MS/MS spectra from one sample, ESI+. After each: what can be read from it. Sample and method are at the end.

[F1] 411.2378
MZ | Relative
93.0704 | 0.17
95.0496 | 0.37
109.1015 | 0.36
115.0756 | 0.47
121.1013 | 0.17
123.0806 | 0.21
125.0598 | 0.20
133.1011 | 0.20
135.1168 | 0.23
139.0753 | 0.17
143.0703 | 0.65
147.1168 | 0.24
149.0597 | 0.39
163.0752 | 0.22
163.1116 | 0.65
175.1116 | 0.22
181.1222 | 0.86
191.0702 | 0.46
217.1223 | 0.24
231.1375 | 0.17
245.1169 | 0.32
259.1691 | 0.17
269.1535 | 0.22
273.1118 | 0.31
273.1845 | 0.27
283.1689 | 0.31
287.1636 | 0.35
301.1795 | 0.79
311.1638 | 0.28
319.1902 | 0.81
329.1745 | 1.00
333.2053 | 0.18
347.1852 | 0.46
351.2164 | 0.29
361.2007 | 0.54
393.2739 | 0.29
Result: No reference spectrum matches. Tentative formulas, best first: C22H35O7+ (score 0.75, explains 84%). If right, neutral C22H34O7, [M+H]+. If C22H35O7+: assigned ions: 361.2007 C21H29O5+, 351.2164 C20H31O5+, 347.1852 C20H27O5+, 329.1745 C20H25O4+, 319.1902 C19H27O4+, 311.1638 C20H23O3+, 301.1795 C19H25O3+, 283.1689 C19H23O2+, 273.1845 C18H25O2+, 259.1691 C17H23O2+, 231.1375 C15H19O2+, 217.1223 C14H17O2+, 191.0702 C11H11O3+, 181.1222 C11H17O2+, 175.1116 C12H15O+, 163.1116 C11H15O+, 163.0752 C10H11O2+, 149.0597 C9H9O2+, 143.0703 C7H11O3+, 139.0753 C8H11O2+, 125.0598 C7H9O2+, 115.0756 C6H11O2+, 109.1015 C8H13+, 95.0496 C6H7O+, 93.0704 C7H9+. Precursor loses C2H4O2 to 351.2164. Elutes at 398 s.

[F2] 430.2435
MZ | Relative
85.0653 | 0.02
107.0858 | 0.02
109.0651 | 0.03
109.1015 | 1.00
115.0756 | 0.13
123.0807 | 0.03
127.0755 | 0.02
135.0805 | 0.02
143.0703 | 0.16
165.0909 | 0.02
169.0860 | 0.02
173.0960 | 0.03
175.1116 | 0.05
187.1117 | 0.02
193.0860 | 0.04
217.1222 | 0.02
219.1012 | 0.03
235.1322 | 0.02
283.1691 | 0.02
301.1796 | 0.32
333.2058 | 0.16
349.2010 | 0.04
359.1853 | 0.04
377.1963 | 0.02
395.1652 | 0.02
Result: Ion formula probably C21H36NO8+. Another ion of the same compound would help confirm this. Elutes at 364 s.
Annotated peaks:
  109.1015 = C8H13+
  115.0756 = C6H11O2+
  143.0703 = C7H11O3+
  175.1116 = C12H15O+
  301.1796 = C19H25O3+
  333.2058 = C20H29O4+

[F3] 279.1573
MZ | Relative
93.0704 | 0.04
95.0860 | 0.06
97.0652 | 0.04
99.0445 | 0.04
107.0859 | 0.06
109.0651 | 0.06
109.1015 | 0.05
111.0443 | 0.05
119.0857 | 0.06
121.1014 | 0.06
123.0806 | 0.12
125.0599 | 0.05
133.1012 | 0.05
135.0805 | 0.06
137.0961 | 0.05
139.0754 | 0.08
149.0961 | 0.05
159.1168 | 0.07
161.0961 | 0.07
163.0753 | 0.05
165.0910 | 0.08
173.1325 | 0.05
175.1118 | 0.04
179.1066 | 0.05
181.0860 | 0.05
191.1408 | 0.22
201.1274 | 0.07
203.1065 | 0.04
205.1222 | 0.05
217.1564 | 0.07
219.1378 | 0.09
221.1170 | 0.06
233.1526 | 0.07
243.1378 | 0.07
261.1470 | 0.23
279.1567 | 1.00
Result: Ion formula probably C14H24NaO4+. This scan alone may not settle the call. Elutes at 415 s.
Annotated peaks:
  93.0704 = C7H9+
  95.0860 = C7H11+
  97.0652 = C6H9O+
  99.0445 = C5H7O2+
  107.0859 = C8H11+
  109.0651 = C7H9O+
  109.1015 = C8H13+
  111.0443 = C6H7O2+
  119.0857 = C9H11+
  125.0599 = C7H9O2+
  139.0754 = C8H11O2+
  159.1168 = C12H15+
  161.0961 = C11H13O+
  165.0910 = C10H13O2+
  173.1325 = C13H17+
  175.1118 = C12H15O+
  179.1066 = C11H15O2+
  181.0860 = C10H13O3+
  191.1408 = C11H20NaO+
  201.1274 = C14H17O+
  205.1222 = C13H17O2+
  217.1564 = C13H22NaO+
  219.1378 = C14H19O2+
  261.1470 = C14H22NaO3+
  279.1567 = C14H24NaO4+ precursor

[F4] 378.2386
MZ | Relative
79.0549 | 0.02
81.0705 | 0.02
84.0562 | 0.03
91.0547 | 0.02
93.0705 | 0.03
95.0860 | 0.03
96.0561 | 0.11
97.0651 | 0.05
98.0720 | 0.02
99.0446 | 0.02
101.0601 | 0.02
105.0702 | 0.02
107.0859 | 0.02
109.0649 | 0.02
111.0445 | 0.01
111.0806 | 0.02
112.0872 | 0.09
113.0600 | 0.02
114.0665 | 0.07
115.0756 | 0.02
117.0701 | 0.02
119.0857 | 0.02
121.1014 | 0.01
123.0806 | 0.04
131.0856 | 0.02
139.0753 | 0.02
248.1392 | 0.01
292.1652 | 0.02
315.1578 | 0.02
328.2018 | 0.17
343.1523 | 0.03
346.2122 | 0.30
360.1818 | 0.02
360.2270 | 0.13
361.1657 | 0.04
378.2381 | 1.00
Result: Ion formula probably C20H32N3O4+. Elutes at 357 s.
Annotated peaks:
  79.0549 = C6H7+
  81.0705 = C6H9+
  84.0562 = C3H6N3+
  91.0547 = C7H7+
  93.0705 = C7H9+
  95.0860 = C7H11+
  96.0561 = C4H6N3+
  97.0651 = C6H9O+
  98.0720 = C4H8N3+
  99.0446 = C5H7O2+
  101.0601 = C5H9O2+
  105.0702 = C8H9+
  107.0859 = C8H11+
  109.0649 = C7H9O+
  111.0445 = C6H7O2+
  111.0806 = C7H11O+
  112.0872 = C5H10N3+
  113.0600 = C6H9O2+
  114.0665 = C4H8N3O+
  115.0756 = C6H11O2+
  117.0701 = C9H9+
  119.0857 = C9H11+
  131.0856 = C10H11+
  139.0753 = C8H11O2+
  248.1392 = C13H18N3O2+
  292.1652 = C15H22N3O3+
  328.2018 = C19H26N3O2+
  346.2122 = C19H28N3O3+
  378.2381 = C20H32N3O4+ precursor

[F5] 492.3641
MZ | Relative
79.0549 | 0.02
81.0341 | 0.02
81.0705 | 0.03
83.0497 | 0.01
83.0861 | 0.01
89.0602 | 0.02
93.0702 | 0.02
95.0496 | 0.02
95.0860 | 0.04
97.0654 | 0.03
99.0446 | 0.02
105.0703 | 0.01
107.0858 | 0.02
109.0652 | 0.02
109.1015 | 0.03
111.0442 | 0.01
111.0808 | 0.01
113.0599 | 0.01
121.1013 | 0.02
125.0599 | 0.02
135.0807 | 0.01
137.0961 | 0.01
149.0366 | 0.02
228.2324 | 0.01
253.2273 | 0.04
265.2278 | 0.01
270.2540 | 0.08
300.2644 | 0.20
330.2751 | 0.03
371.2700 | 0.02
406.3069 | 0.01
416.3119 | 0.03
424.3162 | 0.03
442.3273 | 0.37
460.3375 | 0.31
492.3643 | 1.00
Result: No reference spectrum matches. Formula: undetermined. By mass alone: 109.1015 C8H13+, 109.0652 C7H9O+, 107.0858 C8H11+, 97.0654 C6H9O+, 95.0860 C7H11+, 95.0496 C6H7O+, 93.0702 C7H9+, 89.0602 C4H9O2+, 81.0705 C6H9+, 81.0341 C5H5O+. Elutes at 380 s.

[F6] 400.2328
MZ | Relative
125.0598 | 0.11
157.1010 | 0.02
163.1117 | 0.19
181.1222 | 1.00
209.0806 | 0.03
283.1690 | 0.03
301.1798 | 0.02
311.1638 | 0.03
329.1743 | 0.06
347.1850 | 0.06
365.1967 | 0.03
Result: Likely formula C20H30O7 ([M+NH4]+, ion C20H34NO7+). This scan alone may not settle the call. Elutes at 369 s.
Annotated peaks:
  125.0598 = C7H9O2+
  163.1117 = C11H15O+
  181.1222 = C11H17O2+
  347.1850 = C20H27O5+

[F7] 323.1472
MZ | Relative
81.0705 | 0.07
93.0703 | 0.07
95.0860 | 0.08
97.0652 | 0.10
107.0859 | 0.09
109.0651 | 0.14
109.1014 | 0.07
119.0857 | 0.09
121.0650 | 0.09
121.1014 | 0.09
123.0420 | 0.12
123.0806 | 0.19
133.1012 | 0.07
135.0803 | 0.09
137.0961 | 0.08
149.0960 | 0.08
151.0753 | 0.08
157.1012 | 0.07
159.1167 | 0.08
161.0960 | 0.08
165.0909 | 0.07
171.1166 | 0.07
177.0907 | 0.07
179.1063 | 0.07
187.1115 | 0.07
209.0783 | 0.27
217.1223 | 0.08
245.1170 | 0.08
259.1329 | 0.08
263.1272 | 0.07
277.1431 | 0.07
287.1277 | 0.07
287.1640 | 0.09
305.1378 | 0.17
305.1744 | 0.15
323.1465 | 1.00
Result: Likely formula C15H24O6 ([M+Na]+, ion C15H24NaO6+). This scan alone may not settle the call. Elutes at 366 s.
Annotated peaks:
  81.0705 = C6H9+
  93.0703 = C7H9+
  95.0860 = C7H11+
  97.0652 = C6H9O+
  107.0859 = C8H11+
  109.0651 = C7H9O+
  109.1014 = C8H13+
  119.0857 = C9H11+
  121.0650 = C8H9O+
  123.0420 = C5H8NaO2+
  151.0753 = C9H11O2+
  157.1012 = C12H13+
  159.1167 = C12H15+
  161.0960 = C11H13O+
  165.0909 = C10H13O2+
  171.1166 = C13H15+
  177.0907 = C11H13O2+
  179.1063 = C11H15O2+
  187.1115 = C13H15O+
  209.0783 = C9H14NaO4+
  217.1223 = C14H17O2+
  245.1170 = C15H17O3+
  323.1465 = C15H24NaO6+ precursor

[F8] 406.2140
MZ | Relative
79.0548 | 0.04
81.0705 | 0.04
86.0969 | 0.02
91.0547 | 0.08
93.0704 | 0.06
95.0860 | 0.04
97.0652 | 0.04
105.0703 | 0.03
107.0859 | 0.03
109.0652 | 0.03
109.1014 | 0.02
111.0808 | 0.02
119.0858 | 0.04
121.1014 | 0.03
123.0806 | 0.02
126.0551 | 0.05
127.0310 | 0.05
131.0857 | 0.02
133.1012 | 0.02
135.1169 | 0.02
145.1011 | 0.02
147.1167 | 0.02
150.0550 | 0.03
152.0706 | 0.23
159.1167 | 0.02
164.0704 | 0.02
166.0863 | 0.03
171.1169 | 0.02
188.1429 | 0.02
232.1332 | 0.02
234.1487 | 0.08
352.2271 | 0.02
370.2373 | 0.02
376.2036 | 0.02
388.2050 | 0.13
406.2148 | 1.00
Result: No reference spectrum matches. Tentative formulas, best first: C22H33NO4P+ (score 0.55, explains 100%). If right, neutral C22H32NO4P, [M+H]+. If C22H33NO4P+: fragments: 388.2050 C22H31NO3P+, 376.2036 C21H31NO3P+, 188.1429 C13H18N+, 171.1169 C13H15+, 159.1167 C12H15+, 145.1011 C11H13+, 131.0857 C10H11+, 119.0858 C9H11+, 111.0808 C7H11O+, 109.1014 C8H13+, 109.0652 C7H9O+, 107.0859 C8H11+, 105.0703 C8H9+, 97.0652 C6H9O+, 95.0860 C7H11+, 93.0704 C7H9+, 91.0547 C7H7+, 86.0969 C5H12N+, 81.0705 C6H9+, 79.0548 C6H7+. Precursor loses H2O to 388.2050. Elutes at 385 s.

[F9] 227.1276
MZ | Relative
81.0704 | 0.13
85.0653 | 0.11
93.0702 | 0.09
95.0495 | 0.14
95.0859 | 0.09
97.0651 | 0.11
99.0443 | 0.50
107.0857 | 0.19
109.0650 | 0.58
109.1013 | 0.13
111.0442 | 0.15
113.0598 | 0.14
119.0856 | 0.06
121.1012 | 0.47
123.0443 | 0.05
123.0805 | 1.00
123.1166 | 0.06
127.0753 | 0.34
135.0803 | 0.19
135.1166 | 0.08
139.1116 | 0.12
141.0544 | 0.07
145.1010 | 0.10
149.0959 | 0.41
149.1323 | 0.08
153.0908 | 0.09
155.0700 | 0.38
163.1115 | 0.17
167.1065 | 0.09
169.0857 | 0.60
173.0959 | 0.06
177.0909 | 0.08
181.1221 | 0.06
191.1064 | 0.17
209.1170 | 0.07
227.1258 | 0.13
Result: Likely formula C12H18O4 ([M+H]+, ion C12H19O4+). Elutes at 407 s.
Annotated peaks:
  81.0704 = C6H9+
  85.0653 = C5H9O+
  93.0702 = C7H9+
  95.0495 = C6H7O+
  95.0859 = C7H11+
  97.0651 = C6H9O+
  99.0443 = C5H7O2+
  107.0857 = C8H11+
  109.0650 = C7H9O+
  109.1013 = C8H13+
  111.0442 = C6H7O2+
  113.0598 = C6H9O2+
  119.0856 = C9H11+
  123.0443 = C7H7O2+
  123.1166 = C9H15+
  127.0753 = C7H11O2+
  139.1116 = C9H15O+
  141.0544 = C7H9O3+
  145.1010 = C11H13+
  149.1323 = C11H17+
  153.0908 = C9H13O2+
  155.0700 = C8H11O3+
  163.1115 = C11H15O+
  167.1065 = C10H15O2+
  169.0857 = C9H13O3+
  173.0959 = C12H13O+
  177.0909 = C11H13O2+
  181.1221 = C11H17O2+
  191.1064 = C12H15O2+
  209.1170 = C12H17O3+
  227.1258 = C12H19O4+ precursor

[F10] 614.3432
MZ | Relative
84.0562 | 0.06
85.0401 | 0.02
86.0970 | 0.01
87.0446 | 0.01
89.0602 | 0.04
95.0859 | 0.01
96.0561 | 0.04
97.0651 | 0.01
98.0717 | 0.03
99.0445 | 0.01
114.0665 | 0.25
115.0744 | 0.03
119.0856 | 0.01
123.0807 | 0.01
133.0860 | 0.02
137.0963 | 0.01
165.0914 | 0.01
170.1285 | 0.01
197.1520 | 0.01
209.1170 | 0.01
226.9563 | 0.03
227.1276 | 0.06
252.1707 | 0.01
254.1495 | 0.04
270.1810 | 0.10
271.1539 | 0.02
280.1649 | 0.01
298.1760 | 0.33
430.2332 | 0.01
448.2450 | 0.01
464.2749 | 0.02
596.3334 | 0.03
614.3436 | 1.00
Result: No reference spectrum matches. Formula: undetermined. Precursor loses H2O to 596.3334. By mass alone: 114.0665 C4H8N3O+, 98.0717 C4H8N3+, 96.0561 C4H6N3+, 89.0602 C4H9O2+, 84.0562 C3H6N3+. Elutes at 389 s.

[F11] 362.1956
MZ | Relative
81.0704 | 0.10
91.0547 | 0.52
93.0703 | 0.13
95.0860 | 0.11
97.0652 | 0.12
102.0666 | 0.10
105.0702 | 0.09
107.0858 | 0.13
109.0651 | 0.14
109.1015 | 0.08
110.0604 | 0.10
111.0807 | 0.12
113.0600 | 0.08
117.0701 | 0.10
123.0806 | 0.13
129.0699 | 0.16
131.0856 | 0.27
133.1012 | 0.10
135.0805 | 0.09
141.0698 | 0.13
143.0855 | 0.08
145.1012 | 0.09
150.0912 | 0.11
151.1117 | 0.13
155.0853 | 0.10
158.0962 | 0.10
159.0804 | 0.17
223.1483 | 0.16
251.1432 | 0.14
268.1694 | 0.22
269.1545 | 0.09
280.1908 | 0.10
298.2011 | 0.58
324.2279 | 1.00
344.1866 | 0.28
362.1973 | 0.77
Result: Composition C20H28NO5+; not identified further. Elutes at 370 s.
Annotated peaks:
  81.0704 = C6H9+
  91.0547 = C7H7+
  93.0703 = C7H9+
  95.0860 = C7H11+
  97.0652 = C6H9O+
  105.0702 = C8H9+
  107.0858 = C8H11+
  109.0651 = C7H9O+
  109.1015 = C8H13+
  110.0604 = C6H8NO+
  111.0807 = C7H11O+
  113.0600 = C6H9O2+
  117.0701 = C9H9+
  129.0699 = C10H9+
  131.0856 = C10H11+
  141.0698 = C11H9+
  143.0855 = C11H11+
  145.1012 = C11H13+
  150.0912 = C9H12NO+
  151.1117 = C10H15O+
  155.0853 = C12H11+
  158.0962 = C11H12N+
  159.0804 = C11H11O+
  223.1483 = C17H19+
  251.1432 = C18H19O+
  268.1694 = C18H22NO+
  269.1545 = C18H21O2+
  280.1908 = C16H26NO3+
  344.1866 = C20H26NO4+
  362.1973 = C20H28NO5+ precursor

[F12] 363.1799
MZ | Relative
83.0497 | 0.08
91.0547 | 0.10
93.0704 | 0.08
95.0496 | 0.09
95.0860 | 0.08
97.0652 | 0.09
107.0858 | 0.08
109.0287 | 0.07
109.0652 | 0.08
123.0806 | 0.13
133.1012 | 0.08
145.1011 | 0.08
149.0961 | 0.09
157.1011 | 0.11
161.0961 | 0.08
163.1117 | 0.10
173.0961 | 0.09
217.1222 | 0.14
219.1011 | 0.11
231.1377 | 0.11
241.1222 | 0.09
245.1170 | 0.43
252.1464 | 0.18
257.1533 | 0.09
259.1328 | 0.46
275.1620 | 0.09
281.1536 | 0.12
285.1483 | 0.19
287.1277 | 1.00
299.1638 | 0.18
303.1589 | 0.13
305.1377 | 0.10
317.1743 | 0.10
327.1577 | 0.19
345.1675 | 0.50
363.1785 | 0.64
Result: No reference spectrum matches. Formula: undetermined. Precursor loses C2H4O2 to 303.1589, CH2O2 + H2O to 299.1638, C5H8O4 to 231.1377, C6H10O4 to 217.1222. By mass alone: 163.1117 C11H15O+, 161.0961 C11H13O+, 157.1011 C12H13+, 145.1011 C11H13+, 109.0652 C7H9O+, 109.0287 C6H5O2+, 107.0858 C8H11+, 97.0652 C6H9O+, 95.0860 C7H11+, 95.0496 C6H7O+, 93.0704 C7H9+, 91.0547 C7H7+, 83.0497 C5H7O+. Elutes at 387 s.

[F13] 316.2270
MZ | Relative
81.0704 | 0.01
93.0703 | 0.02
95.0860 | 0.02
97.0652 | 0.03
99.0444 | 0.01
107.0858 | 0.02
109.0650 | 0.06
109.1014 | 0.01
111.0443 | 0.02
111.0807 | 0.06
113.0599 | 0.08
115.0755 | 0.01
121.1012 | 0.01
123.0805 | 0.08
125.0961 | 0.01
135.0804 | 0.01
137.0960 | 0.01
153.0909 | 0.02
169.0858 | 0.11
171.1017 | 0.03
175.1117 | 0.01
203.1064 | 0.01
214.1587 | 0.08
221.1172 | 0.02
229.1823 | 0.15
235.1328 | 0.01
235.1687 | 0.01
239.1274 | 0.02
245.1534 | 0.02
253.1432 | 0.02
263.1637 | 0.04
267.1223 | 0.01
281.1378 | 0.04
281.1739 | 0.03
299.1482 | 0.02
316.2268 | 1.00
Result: Likely formula C20H29NO2 ([M+H]+, ion C20H30NO2+). Elutes at 379 s.
Annotated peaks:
  81.0704 = C6H9+
  93.0703 = C7H9+
  95.0860 = C7H11+
  97.0652 = C6H9O+
  99.0444 = C5H7O2+
  107.0858 = C8H11+
  109.0650 = C7H9O+
  109.1014 = C8H13+
  111.0443 = C6H7O2+
  111.0807 = C7H11O+
  113.0599 = C6H9O2+
  115.0755 = C6H11O2+
  125.0961 = C8H13O+
  153.0909 = C9H13O2+
  175.1117 = C12H15O+
  203.1064 = C13H15O2+
  214.1587 = C15H20N+
  229.1823 = C16H23N+•
  235.1687 = C15H23O2+
  245.1534 = C16H21O2+
  316.2268 = C20H30NO2+ precursor

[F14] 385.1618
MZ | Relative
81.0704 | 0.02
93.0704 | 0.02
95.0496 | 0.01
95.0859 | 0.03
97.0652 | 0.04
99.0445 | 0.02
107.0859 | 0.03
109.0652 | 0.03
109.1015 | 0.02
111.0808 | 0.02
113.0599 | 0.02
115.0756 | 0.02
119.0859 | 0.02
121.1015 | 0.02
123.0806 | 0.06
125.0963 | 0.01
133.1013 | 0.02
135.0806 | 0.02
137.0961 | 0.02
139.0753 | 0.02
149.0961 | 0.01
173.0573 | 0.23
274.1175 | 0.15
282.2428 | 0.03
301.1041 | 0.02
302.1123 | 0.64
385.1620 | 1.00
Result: Ion formula probably C20H26NaO6+. Elutes at 419 s.
Annotated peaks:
  95.0859 = C7H11+
  97.0652 = C6H9O+
  109.0652 = C7H9O+
  173.0573 = C9H10NaO2+
  274.1175 = C14H19NaO4+•
  302.1123 = C15H19NaO5+•
  385.1620 = C20H26NaO6+ precursor

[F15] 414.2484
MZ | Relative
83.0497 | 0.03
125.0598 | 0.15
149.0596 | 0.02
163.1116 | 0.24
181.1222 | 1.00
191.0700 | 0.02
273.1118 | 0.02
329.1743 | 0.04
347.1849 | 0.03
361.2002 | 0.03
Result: Likely formula C21H32O7 ([M+NH4]+, ion C21H36NO7+). Elutes at 397 s.
Annotated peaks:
  125.0598 = C7H9O2+
  163.1116 = C11H15O+
  181.1222 = C11H17O2+
  329.1743 = C20H25O4+

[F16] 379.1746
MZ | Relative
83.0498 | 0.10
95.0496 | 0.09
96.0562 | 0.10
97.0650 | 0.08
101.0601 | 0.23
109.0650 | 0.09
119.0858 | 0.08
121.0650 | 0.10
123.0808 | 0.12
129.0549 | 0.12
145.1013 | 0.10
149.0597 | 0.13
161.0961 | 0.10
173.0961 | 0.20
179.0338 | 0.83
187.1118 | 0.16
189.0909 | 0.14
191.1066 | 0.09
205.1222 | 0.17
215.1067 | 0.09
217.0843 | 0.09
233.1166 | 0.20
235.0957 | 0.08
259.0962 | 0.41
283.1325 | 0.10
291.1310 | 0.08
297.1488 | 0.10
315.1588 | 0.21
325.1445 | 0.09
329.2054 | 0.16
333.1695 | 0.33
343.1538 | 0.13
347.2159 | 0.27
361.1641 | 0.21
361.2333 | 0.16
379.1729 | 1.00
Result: Likely formula C20H26O7 ([M+H]+, ion C20H27O7+). Elutes at 363 s.
Annotated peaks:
  83.0498 = C5H7O+
  95.0496 = C6H7O+
  97.0650 = C6H9O+
  101.0601 = C5H9O2+
  109.0650 = C7H9O+
  119.0858 = C9H11+
  121.0650 = C8H9O+
  129.0549 = C6H9O3+
  145.1013 = C11H13+
  149.0597 = C9H9O2+
  161.0961 = C11H13O+
  173.0961 = C12H13O+
  179.0338 = C9H7O4+
  187.1118 = C13H15O+
  189.0909 = C12H13O2+
  191.1066 = C12H15O2+
  205.1222 = C13H17O2+
  215.1067 = C14H15O2+
  233.1166 = C14H17O3+
  259.0962 = C15H15O4+
  283.1325 = C18H19O3+
  297.1488 = C19H21O3+
  315.1588 = C19H23O4+
  325.1445 = C20H21O4+
  333.1695 = C19H25O5+
  343.1538 = C20H23O5+
  361.1641 = C20H25O6+
  379.1729 = C20H27O7+ precursor
Structure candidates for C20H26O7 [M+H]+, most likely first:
  10% Chaparrinone, CC1=CC(=O)C(O)C2(C)C1CC1OC(=O)CC3C(C)C(O)C4(O)OCC13C42
  90% not listed

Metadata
Source given for the study: environmental samples
Acquired on: Q Exactive
Run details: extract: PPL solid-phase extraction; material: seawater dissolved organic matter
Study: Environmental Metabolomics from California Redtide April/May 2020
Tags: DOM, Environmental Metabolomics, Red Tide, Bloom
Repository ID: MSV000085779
